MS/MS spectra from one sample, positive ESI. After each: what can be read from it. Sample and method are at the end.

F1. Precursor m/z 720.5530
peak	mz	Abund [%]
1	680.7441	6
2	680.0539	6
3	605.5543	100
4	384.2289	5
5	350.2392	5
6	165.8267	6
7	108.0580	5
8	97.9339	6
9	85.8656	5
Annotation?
Best ion formula, uncertain: C39H79NO8P+. It comes off at 777 s.

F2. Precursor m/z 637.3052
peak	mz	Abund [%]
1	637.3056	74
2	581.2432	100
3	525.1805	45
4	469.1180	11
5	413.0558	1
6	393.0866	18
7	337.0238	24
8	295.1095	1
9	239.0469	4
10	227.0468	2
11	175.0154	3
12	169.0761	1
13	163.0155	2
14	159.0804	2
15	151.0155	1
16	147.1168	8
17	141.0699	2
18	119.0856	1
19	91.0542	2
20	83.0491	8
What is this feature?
Tentatively CC(C)(C)c1ccc(OP2(=O)OCC3(CO2)COP(=O)(Oc2ccc(C(C)(C)C)cc2C(C)(C)C)OC3)c(C(C)(C)C)c1 (C33H50O8P2, [M+H]+). Class: Organic phosphoric acids and derivatives. Estimated probability 0.65. It comes off at 780 s.
Chance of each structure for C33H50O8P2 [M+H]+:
CC(C)(C)c1ccc(OP2(=O)OCC3(CO2)COP(=O)(Oc2ccc(C(C)(C)C)cc2C(C)(C)C)OC3)c(C(C)(C)C)c1 (65%)
other (35%)
Fragment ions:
637.3056: C33H51O8P2+ precursor
581.2432: C29H43O8P2+
525.1805: C25H35O8P2+
469.1180: C21H27O8P2+
393.0866: C15H23O8P2+
337.0238: C11H15O8P2+
239.0469: C11H12O4P+
147.1168: C11H15+
83.0491: C5H7O+

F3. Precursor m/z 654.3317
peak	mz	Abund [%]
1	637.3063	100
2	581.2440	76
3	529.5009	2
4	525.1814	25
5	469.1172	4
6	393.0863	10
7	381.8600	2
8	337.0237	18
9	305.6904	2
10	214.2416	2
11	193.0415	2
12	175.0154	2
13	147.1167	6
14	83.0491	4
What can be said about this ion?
Tentatively CC(C)(C)c1ccc(OP2(=O)OCC3(CO2)COP(=O)(Oc2ccc(C(C)(C)C)cc2C(C)(C)C)OC3)c(C(C)(C)C)c1 (C33H50O8P2, [M+NH4]+). Estimated probability 0.62. It comes off at 780 s.
Chance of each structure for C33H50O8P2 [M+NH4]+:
CC(C)(C)c1ccc(OP2(=O)OCC3(CO2)COP(=O)(Oc2ccc(C(C)(C)C)cc2C(C)(C)C)OC3)c(C(C)(C)C)c1 (62%)
other (38%)
Fragment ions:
637.3063: C33H51O8P2+
581.2440: C29H43O8P2+
469.1172: C21H27O8P2+
393.0863: C15H23O8P2+
337.0237: C11H15O8P2+
147.1167: C11H15+
83.0491: C5H7O+

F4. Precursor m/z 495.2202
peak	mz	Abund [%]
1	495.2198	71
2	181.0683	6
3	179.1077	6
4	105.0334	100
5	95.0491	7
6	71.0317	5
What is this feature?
Best ion formula, uncertain: C29H35O5S+. Estimated probability 0.60. It comes off at 782 s.
Fragment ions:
495.2198: C29H35O5S+ precursor
181.0683: C10H13OS+
105.0334: C7H5O+
95.0491: C6H7O+

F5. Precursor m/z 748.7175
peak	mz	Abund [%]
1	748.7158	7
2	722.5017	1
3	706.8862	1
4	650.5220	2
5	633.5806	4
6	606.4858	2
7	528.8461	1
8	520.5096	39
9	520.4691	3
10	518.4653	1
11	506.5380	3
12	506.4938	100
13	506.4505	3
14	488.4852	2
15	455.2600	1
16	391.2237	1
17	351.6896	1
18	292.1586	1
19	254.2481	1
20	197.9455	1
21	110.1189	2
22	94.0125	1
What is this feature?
Candidate ion formulas, none certain: C48H94NO4+ 0.88. Assuming C48H94NO4+: fragments: 520.5096 C34H66NO2+, 506.4938 C33H64NO2+. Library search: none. It comes off at 785 s.

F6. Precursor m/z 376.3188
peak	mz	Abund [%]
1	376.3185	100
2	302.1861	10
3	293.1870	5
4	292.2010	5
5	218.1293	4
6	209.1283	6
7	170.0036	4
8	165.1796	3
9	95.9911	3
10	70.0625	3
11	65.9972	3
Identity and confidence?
The ion is C22H43NNaO2+. This ion alone may not settle the call. It comes off at 790 s.

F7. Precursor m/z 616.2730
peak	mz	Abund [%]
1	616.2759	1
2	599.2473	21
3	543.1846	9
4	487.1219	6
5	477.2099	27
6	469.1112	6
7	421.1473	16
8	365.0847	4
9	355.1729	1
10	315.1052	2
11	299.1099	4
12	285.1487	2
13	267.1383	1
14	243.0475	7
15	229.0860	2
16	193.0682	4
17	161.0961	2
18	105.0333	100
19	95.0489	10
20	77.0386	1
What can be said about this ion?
C36H42NO6S+; most likely C36H38O6S as [M+NH4]+. No structure assigned. Class: Depsides and depsidones. Estimated probability 0.72. It comes off at 793 s.
Fragment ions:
616.2759: C36H42NO6S+ precursor
599.2473: C36H39O6S+
543.1846: C32H31O6S+
487.1219: C28H23O6S+
477.2099: C29H33O4S+
421.1473: C25H25O4S+
299.1099: C18H19O2S+
243.0475: C14H11O2S+
193.0682: C11H13OS+
105.0333: C7H5O+
95.0489: C6H7O+

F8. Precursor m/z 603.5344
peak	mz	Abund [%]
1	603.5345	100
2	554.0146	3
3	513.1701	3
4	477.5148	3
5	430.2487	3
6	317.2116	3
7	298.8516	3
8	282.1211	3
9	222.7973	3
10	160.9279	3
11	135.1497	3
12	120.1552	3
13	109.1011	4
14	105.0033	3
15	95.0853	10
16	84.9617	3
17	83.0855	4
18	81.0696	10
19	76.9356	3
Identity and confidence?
Best ion formula, uncertain: C39H71O4+. It comes off at 800 s.

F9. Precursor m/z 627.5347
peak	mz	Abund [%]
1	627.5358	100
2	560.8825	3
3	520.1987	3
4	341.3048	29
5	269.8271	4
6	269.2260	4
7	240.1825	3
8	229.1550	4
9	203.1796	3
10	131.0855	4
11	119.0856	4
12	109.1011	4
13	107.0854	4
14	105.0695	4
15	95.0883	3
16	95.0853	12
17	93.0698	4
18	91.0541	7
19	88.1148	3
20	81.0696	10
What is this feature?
Best ion formula, uncertain: C41H71O4+. Class: Glycerolipids. Estimated probability 0.81. It comes off at 803 s.
Fragment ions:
627.5358: C41H71O4+ precursor
341.3048: C21H41O3+
269.2260: C20H29+
203.1796: C15H23+
131.0855: C10H11+
119.0856: C9H11+
109.1011: C8H13+
107.0854: C8H11+
105.0695: C8H9+
95.0853: C7H11+
93.0698: C7H9+
91.0541: C7H7+
81.0696: C6H9+

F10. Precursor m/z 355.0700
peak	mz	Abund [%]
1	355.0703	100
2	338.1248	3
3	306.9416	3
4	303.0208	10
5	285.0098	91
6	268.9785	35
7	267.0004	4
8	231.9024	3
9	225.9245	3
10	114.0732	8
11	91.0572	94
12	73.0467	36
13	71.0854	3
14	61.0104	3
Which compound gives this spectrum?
Likely siloxane background ion. Estimated probability 0.95. It comes off at 803 s.

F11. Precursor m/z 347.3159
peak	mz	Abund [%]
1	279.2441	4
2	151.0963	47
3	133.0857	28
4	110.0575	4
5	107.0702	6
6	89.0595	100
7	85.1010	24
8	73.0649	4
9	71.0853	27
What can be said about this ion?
Tentatively 2-[2-(2-tetradecoxyethoxy)ethoxy]ethanol, CCCCCCCCCCCCCCOCCOCCOCCO or a related isomer (C20H42O4, [M+H]+). Class: Organooxygen compounds. Estimated probability 0.70. It comes off at 806 s.
Chance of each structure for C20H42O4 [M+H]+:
2-[2-(2-tetradecoxyethoxy)ethoxy]ethanol, CCCCCCCCCCCCCCOCCOCCOCCO (70%)
other (30%)
Fragment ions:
151.0963: C6H15O4+
107.0702: C4H11O3+
85.1010: C6H13+
71.0853: C5H11+

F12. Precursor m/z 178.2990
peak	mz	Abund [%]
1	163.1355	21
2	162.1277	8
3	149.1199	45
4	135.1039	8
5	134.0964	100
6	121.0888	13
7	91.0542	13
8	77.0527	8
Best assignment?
No confident formula. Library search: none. It comes off at 813 s.

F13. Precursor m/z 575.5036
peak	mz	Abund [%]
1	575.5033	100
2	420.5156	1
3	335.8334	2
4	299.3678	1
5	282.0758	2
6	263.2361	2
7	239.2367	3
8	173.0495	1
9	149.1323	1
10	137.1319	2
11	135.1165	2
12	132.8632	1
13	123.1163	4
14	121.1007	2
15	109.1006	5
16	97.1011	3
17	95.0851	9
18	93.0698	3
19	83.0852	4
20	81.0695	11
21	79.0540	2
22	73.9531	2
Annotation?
Best ion formula, uncertain: C37H67O4+. The call may need more than this one scan. Estimated probability 0.84. It comes off at 823 s.
Fragment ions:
575.5033: C37H67O4+ precursor
263.2361: C18H31O+
239.2367: C16H31O+
149.1323: C11H17+
137.1319: C10H17+
135.1165: C10H15+
123.1163: C9H15+
121.1007: C9H13+
109.1006: C8H13+
97.1011: C7H13+
95.0851: C7H11+
93.0698: C7H9+
83.0852: C6H11+
81.0695: C6H9+
79.0540: C6H7+

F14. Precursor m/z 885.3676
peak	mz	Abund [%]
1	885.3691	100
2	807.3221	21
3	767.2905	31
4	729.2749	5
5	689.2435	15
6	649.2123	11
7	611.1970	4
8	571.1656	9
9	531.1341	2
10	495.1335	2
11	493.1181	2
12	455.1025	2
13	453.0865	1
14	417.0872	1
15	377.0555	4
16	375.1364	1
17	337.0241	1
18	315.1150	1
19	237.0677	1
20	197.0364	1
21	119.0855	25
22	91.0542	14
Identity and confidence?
Tentatively CC(C)(c1ccccc1)c1ccc(OP2(=O)OCC3(CO2)COP(=O)(Oc2ccc(C(C)(C)c4ccccc4)cc2C(C)(C)c2ccccc2)OC3)c(C(C)(C)c2ccccc2)c1 (C53H58O8P2, [M+H]+). Estimated probability 0.70. It comes off at 833 s.
Chance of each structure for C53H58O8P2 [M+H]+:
CC(C)(c1ccccc1)c1ccc(OP2(=O)OCC3(CO2)COP(=O)(Oc2ccc(C(C)(C)c4ccccc4)cc2C(C)(C)c2ccccc2)OC3)c(C(C)(C)c2ccccc2)c1 (70%)
other (30%)
Fragment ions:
885.3691: C53H59O8P2+ precursor
807.3221: C47H53O8P2+
729.2749: C41H47O8P2+
495.1335: C23H29O8P2+
493.1181: C23H27O8P2+
455.1025: C20H25O8P2+
377.0555: C14H19O8P2+
119.0855: C9H11+
91.0542: C7H7+

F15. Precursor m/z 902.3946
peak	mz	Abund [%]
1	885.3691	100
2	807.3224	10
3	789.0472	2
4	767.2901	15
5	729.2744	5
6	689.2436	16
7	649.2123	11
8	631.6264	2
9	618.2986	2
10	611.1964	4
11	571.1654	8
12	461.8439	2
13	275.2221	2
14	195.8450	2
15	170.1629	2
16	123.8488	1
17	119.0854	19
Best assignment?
Best ion formula, uncertain: C53H62NO8P2+. This ion alone may not settle the call. Estimated probability 0.72. It comes off at 834 s.
Fragment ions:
885.3691: C53H59O8P2+
767.2901: C44H49O8P2+
729.2744: C41H47O8P2+
689.2436: C38H43O8P2+
119.0854: C9H11+

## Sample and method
Mass spectrometer: Orbitrap Fusion Lumos
Preparation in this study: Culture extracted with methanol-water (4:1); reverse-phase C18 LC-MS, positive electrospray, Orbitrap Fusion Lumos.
Run type: pooled QC
Method: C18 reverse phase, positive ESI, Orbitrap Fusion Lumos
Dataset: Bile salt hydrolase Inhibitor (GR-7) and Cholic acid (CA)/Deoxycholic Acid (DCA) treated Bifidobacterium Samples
